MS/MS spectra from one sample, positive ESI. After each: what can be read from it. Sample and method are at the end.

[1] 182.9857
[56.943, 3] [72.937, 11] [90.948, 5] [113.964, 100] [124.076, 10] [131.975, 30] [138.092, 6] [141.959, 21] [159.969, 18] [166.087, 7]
Likely inorganic or metal-containing ion. It comes off at 112 s.

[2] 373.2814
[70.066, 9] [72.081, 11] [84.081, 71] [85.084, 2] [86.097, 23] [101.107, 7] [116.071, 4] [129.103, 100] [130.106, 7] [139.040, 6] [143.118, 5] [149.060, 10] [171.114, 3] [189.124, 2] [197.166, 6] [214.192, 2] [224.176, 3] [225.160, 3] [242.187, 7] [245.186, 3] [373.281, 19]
[M+H]+ of C18H36N4O4; a weak lead is Lys-Ile-Leu, CCC(C)C(NC(=O)C(N)CCCCN)C(=O)NC(CC(C)C)C(=O)O or something close to it. Class: Polypeptides. It comes off at 111 s.
Annotated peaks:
70.066: C4H8N+
72.081: C4H10N+
84.081: C5H10N+
86.097: C5H12N+
101.107: C5H13N2+
116.071: C5H10NO2+
129.103: C6H13N2O+
139.040: C7H7O3+
143.118: C7H15N2O+
149.060: C9H9O2+
197.166: C11H21N2O+
242.187: C12H24N3O2+
373.281: C18H37N4O4+ precursor

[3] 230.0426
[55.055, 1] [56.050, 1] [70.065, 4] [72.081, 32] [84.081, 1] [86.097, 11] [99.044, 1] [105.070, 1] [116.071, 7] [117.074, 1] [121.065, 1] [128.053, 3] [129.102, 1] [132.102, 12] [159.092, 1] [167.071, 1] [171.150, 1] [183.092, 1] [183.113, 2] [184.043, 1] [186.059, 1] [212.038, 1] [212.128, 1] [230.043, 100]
Tentative composition C10H9NNaO4+. Another ion of the same compound would help confirm this. It comes off at 117 s.

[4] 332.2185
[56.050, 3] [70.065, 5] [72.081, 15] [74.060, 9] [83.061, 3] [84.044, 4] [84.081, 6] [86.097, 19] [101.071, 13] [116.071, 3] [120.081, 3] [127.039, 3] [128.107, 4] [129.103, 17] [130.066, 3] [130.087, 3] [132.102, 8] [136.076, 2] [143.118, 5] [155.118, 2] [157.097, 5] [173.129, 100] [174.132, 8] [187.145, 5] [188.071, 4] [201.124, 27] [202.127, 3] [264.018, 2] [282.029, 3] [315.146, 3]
Likely formula C15H29N3O5 ([M+H]+, ion C15H30N3O5+). It comes off at 118 s.
Annotated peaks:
70.065: C4H8N+
72.081: C4H10N+
74.060: C3H8NO+
84.044: C4H6NO+
84.081: C5H10N+
86.097: C5H12N+
101.071: C4H9N2O+
128.107: C7H14NO+
129.103: C6H13N2O+
132.102: C6H14NO2+
143.118: C7H15N2O+
157.097: C7H13N2O2+
173.129: C8H17N2O2+
187.145: C9H19N2O2+
201.124: C9H17N2O3+
Chance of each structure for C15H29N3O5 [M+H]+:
Thr-Val-Ile, CCC(C)C(NC(=O)C(NC(=O)C(N)C(C)O)C(C)C)C(=O)O 22%
Thr-Val-Leu, CC(C)CC(NC(=O)C(NC(=O)C(N)C(C)O)C(C)C)C(=O)O 12%
none of these 66%

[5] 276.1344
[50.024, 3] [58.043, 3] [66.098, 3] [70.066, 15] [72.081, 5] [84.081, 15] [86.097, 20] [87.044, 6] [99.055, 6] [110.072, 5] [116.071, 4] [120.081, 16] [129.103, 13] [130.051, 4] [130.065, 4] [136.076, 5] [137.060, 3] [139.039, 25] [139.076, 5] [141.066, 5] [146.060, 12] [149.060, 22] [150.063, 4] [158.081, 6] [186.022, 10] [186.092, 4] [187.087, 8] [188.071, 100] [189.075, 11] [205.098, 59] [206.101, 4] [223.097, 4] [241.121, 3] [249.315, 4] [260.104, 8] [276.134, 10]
[M+H]+ of C14H17N3O3; a weak lead is Alanyl-tryptophan, CC(N)C(=O)NC(Cc1c[nH]c2ccccc12)C(=O)O or something close to it. Class: Carboxylic acids and derivatives. It comes off at 113 s.
Annotated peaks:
70.066: C4H8N+
72.081: C4H10N+
84.081: C5H10N+
86.097: C5H12N+
87.044: C4H7O2+
99.055: C4H7N2O+
110.072: C5H8N3+
116.071: C5H10NO2+
120.081: C8H10N+
129.103: C6H13N2O+
136.076: C8H10NO+
139.039: C7H7O3+
139.076: C8H11O2+
141.066: C6H9N2O2+
146.060: C9H8NO+
149.060: C9H9O2+
158.081: C7H12NO3+
186.092: C12H12NO+ (loss of C2H6N2O2)
187.087: C11H11N2O+ (loss of C3H7NO2)
188.071: C11H10NO2+ (loss of C3H8N2O)
205.098: C11H13N2O2+ (loss of C3H5NO)
260.104: C13H14N3O3+ (loss of CH4)
276.134: C14H18N3O3+ precursor
Chance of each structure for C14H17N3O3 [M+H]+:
Alanyl-tryptophan, CC(N)C(=O)NC(Cc1c[nH]c2ccccc12)C(=O)O 68%
none of these 32%

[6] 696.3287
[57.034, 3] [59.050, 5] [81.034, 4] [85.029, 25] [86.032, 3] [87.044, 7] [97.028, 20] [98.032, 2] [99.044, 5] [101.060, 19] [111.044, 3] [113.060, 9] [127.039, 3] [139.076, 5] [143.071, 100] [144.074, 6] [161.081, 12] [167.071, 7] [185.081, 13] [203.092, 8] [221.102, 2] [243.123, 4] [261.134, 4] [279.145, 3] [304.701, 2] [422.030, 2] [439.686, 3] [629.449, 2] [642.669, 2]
Tentative composition C27H54NO19+. It comes off at 119 s.
Annotated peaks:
59.050: C3H7O+
85.029: C4H5O2+
87.044: C4H7O2+
97.028: C5H5O2+
99.044: C5H7O2+
101.060: C5H9O2+
113.060: C6H9O2+
139.076: C8H11O2+
143.071: C7H11O3+
161.081: C7H13O4+
167.071: C9H11O3+
185.081: C9H13O4+
203.092: C9H15O5+
243.123: C12H19O5+

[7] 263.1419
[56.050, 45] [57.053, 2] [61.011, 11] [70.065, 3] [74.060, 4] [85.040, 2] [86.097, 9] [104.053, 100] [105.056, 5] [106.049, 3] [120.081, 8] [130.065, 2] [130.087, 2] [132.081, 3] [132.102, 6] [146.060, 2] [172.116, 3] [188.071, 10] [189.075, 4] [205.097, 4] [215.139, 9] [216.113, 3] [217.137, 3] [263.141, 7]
Tentative composition C11H23N2O3S+. A better scan would help confirm this. It comes off at 109 s.
Annotated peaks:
56.050: C3H6N+
61.011: C2H5S+
86.097: C5H12N+
104.053: C4H10NS+
120.081: C8H10N+
132.102: C6H14NO2+
215.139: C10H19N2O3+ (loss of CH4S)
263.141: C11H23N2O3S+ precursor

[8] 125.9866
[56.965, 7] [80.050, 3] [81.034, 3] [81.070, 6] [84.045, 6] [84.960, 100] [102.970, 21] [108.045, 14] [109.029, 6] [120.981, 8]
Reads as calcium adduct ion (CaC3H4NO2+). It comes off at 114 s.

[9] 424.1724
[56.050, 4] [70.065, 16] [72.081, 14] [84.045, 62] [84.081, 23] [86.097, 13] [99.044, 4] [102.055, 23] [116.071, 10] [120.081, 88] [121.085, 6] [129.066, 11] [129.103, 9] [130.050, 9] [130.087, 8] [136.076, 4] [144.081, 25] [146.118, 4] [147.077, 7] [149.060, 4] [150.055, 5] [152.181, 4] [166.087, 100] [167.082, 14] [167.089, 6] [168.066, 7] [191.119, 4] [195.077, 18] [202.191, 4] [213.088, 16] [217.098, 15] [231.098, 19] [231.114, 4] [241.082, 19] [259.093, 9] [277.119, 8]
[M+H]+ of C19H25N3O8; a weak lead is Glu-Glu-Phe, NC(CCC(=O)O)C(=O)NC(CCC(=O)O)C(=O)NC(Cc1ccccc1)C(=O)O or something close to it. Class: Polypeptides. It comes off at 116 s.
Annotated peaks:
70.065: C4H8N+
72.081: C4H10N+
84.045: C4H6NO+
84.081: C5H10N+
86.097: C5H12N+
102.055: C4H8NO2+
116.071: C5H10NO2+
120.081: C8H10N+
129.066: C5H9N2O2+
129.103: C6H13N2O+
130.050: C5H8NO3+
130.087: C6H12NO2+
144.081: C10H10N+
147.077: C5H11N2O3+
149.060: C9H9O2+
150.055: C8H8NO2+
166.087: C9H12NO2+
167.082: C8H11N2O2+
168.066: C8H10NO3+
195.077: C9H11N2O3+
213.088: C9H13N2O4+
217.098: C12H13N2O2+
231.098: C9H15N2O5+
231.114: C13H15N2O2+
241.082: C10H13N2O5+
259.093: C10H15N2O6+
277.119: C14H17N2O4+
Chance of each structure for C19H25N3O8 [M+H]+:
Glu-Glu-Phe, NC(CCC(=O)O)C(=O)NC(CCC(=O)O)C(=O)NC(Cc1ccccc1)C(=O)O 70%
none of these 30%

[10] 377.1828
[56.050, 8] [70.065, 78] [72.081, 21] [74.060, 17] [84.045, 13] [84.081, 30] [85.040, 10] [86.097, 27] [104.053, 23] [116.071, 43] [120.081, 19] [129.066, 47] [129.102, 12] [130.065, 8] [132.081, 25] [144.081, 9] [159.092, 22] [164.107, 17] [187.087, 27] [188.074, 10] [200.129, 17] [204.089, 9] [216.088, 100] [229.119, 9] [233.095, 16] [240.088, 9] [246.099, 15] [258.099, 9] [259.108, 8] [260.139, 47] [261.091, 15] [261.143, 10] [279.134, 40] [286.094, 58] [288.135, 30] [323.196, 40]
Ion formula C18H25N4O5+; adduct and structure open. A better scan would help confirm this. It comes off at 119 s.
Annotated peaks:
56.050: C3H6N+
70.065: C4H8N+
72.081: C4H10N+
74.060: C3H8NO+
84.045: C4H6NO+
84.081: C5H10N+
85.040: C3H5N2O+
86.097: C5H12N+
116.071: C5H10NO2+
120.081: C8H10N+
129.066: C5H9N2O2+
129.102: C6H13N2O+
130.065: C9H8N+
132.081: C9H10N+
144.081: C10H10N+
159.092: C10H11N2+
164.107: C10H14NO+
187.087: C11H11N2O+
200.129: C10H18NO3+
229.119: C10H17N2O4+
233.095: C15H11N3+•
240.088: C11H14NO5+
259.108: C14H15N2O3+
260.139: C14H18N3O2+
261.091: C16H11N3O+•
279.134: C14H19N2O4+ (loss of C4H6N2O)
288.135: C15H18N3O3+ (loss of C3H7NO2)

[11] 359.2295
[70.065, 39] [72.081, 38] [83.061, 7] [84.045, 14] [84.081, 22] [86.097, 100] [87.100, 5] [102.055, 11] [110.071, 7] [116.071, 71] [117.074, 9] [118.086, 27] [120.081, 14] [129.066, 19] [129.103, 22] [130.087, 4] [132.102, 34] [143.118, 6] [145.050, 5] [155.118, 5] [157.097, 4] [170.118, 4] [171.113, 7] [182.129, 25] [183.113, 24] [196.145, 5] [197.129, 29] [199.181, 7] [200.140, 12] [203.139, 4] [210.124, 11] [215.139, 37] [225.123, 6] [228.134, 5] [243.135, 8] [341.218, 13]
[M+H]+ of C16H30N4O5; a weak lead is Gln-Val-Leu, CC(C)CC(NC(=O)C(NC(=O)C(N)CCC(N)=O)C(C)C)C(=O)O or something close to it. It comes off at 113 s.
Annotated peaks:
70.065: C4H8N+
72.081: C4H10N+
83.061: C4H7N2+
84.045: C4H6NO+
84.081: C5H10N+
86.097: C5H12N+
102.055: C4H8NO2+
110.071: C5H8N3+
116.071: C5H10NO2+
118.086: C5H12NO2+
120.081: C8H10N+
129.066: C5H9N2O2+
129.103: C6H13N2O+
130.087: C6H12NO2+
132.102: C6H14NO2+
143.118: C7H15N2O+
145.050: C6H9O4+
155.118: C8H15N2O+
157.097: C7H13N2O2+
170.118: C9H16NO2+
171.113: C8H15N2O2+
182.129: C9H16N3O+
183.113: C9H15N2O2+
196.145: C10H18N3O+
197.129: C10H17N2O2+
199.181: C11H23N2O+
200.140: C9H18N3O2+
203.139: C9H19N2O3+
210.124: C10H16N3O2+
215.139: C10H19N2O3+
225.123: C11H17N2O3+
228.134: C10H18N3O3+
243.135: C11H19N2O4+
341.218: C16H29N4O4+ (loss of H2O)
Chance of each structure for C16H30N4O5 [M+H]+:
Gln-Val-Leu, CC(C)CC(NC(=O)C(NC(=O)C(N)CCC(N)=O)C(C)C)C(=O)O 33%
Gln-Val-Ile, CCC(C)C(NC(=O)C(NC(=O)C(N)CCC(N)=O)C(C)C)C(=O)O 12%
none of these 55%

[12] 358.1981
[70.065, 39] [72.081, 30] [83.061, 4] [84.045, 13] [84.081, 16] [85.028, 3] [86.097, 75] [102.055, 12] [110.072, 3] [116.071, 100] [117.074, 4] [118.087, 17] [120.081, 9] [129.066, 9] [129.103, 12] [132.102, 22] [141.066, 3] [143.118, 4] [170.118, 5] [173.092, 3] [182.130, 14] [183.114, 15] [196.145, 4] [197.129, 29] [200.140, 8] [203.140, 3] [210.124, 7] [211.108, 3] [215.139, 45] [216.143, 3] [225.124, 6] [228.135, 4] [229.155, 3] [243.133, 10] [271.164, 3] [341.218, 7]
[M+H]+ of C16H27N3O6; a weak lead is Glu-Ile-Pro, CCC(C)C(NC(=O)C(N)CCC(=O)O)C(=O)N1CCCC1C(=O)O or something close to it. Class: Carboxylic acids and derivatives. It comes off at 113 s.
Annotated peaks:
70.065: C4H8N+
72.081: C4H10N+
83.061: C4H7N2+
84.045: C4H6NO+
84.081: C5H10N+
86.097: C5H12N+
102.055: C4H8NO2+
116.071: C5H10NO2+
118.087: C5H12NO2+
120.081: C8H10N+
129.066: C5H9N2O2+
129.103: C6H13N2O+
132.102: C6H14NO2+
170.118: C9H16NO2+
182.130: C9H16N3O+
183.114: C9H15N2O2+
196.145: C10H18N3O+
197.129: C10H17N2O2+
200.140: C9H18N3O2+
210.124: C10H16N3O2+
215.139: C10H19N2O3+
225.124: C11H17N2O3+
Chance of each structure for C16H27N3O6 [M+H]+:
Glu-Ile-Pro, CCC(C)C(NC(=O)C(N)CCC(=O)O)C(=O)N1CCCC1C(=O)O 24%
Glu-Leu-Pro, CC(C)CC(NC(=O)C(N)CCC(=O)O)C(=O)N1CCCC1C(=O)O 11%
none of these 65%

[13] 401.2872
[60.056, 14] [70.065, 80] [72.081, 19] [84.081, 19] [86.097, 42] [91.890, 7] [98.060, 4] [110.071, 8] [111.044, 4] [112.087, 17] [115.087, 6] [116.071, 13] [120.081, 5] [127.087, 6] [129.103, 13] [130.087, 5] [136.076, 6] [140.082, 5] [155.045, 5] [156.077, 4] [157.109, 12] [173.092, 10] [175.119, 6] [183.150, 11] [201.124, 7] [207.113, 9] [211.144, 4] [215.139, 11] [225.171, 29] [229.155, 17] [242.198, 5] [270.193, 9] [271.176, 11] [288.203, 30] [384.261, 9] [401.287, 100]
Likely formula C18H36N6O4 ([M+H]+, ion C18H37N6O4+). Class: Polypeptides. It comes off at 119 s.
Annotated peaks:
70.065: C4H8N+
72.081: C4H10N+
84.081: C5H10N+
86.097: C5H12N+
98.060: C5H8NO+
110.071: C5H8N3+
111.044: C6H7O2+
112.087: C5H10N3+
115.087: C5H11N2O+
116.071: C5H10NO2+
120.081: C8H10N+
127.087: C6H11N2O+
129.103: C6H13N2O+
130.087: C6H12NO2+
136.076: C8H10NO+
140.082: C6H10N3O+
155.045: C6H7N2O3+
156.077: C6H10N3O2+
157.109: C6H13N4O+
173.092: C7H13N2O3+
175.119: C6H15N4O2+
183.150: C10H19N2O+
201.124: C9H17N2O3+
207.113: C11H15N2O2+
211.144: C11H19N2O2+
215.139: C10H19N2O3+
225.171: C11H21N4O+
229.155: C11H21N2O3+
242.198: C11H24N5O+
270.193: C12H24N5O2+
288.203: C12H26N5O3+
384.261: C18H34N5O4+ (loss of NH3)
401.287: C18H37N6O4+ precursor
Chance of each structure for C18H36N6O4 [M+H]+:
Arg-Ile-Ile, CCC(C)C(NC(=O)C(NC(=O)C(N)CCCN=C(N)N)C(C)CC)C(=O)O 8%
Arg-Ile-Leu, CCC(C)C(NC(=O)C(N)CCCN=C(N)N)C(=O)NC(CC(C)C)C(=O)O 4%
Arg-Leu-Ile, CCC(C)C(NC(=O)C(CC(C)C)NC(=O)C(N)CCCN=C(N)N)C(=O)O 4%
none of these 84%

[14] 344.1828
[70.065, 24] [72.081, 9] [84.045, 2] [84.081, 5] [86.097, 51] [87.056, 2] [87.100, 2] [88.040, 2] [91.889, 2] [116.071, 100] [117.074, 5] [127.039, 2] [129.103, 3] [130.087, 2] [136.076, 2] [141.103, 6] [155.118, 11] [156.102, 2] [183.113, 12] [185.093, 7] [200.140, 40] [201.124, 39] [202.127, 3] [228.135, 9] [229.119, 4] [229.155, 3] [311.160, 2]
[M+H]+ of C15H25N3O6; a weak lead is Asp-Ile-Pro, CCC(C)C(NC(=O)C(N)CC(=O)O)C(=O)N1CCCC1C(=O)O or something close to it. Class: Carboxylic acids and derivatives. It comes off at 113 s.
Annotated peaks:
70.065: C4H8N+
72.081: C4H10N+
84.081: C5H10N+
86.097: C5H12N+
116.071: C5H10NO2+
141.103: C7H13N2O+
155.118: C8H15N2O+
183.113: C9H15N2O2+
185.093: C8H13N2O3+
200.140: C9H18N3O2+
201.124: C9H17N2O3+
228.135: C10H18N3O3+
229.119: C10H17N2O4+
Chance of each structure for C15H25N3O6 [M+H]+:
Asp-Ile-Pro, CCC(C)C(NC(=O)C(N)CC(=O)O)C(=O)N1CCCC1C(=O)O 54%
Asp-Leu-Pro, CC(C)CC(NC(=O)C(N)CC(=O)O)C(=O)N1CCCC1C(=O)O 5%
none of these 41%

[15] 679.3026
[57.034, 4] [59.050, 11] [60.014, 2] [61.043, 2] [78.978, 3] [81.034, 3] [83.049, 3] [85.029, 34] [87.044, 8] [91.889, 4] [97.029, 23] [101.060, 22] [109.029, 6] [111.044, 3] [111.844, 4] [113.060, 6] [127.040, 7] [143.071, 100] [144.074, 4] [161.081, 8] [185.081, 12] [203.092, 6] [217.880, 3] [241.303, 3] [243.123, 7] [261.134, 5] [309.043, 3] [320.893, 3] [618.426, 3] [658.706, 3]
Tentative composition C27H51O19+. Another ion of the same compound would help confirm this. It comes off at 115 s.
Annotated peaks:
57.034: C3H5O+
59.050: C3H7O+
85.029: C4H5O2+
87.044: C4H7O2+
97.029: C5H5O2+
101.060: C5H9O2+
109.029: C6H5O2+
113.060: C6H9O2+
127.040: C6H7O3+
143.071: C7H11O3+
161.081: C7H13O4+
185.081: C9H13O4+
203.092: C9H15O5+
243.123: C12H19O5+
261.134: C12H21O6+

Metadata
Organism or sample type: Homo sapiens
Acquired on: Q Exactive
Study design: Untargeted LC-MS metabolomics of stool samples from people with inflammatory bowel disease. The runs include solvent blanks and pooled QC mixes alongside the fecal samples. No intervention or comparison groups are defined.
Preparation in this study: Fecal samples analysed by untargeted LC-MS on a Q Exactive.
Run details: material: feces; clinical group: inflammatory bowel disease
Project: IBD Stool Samples Metabolomics
Keywords: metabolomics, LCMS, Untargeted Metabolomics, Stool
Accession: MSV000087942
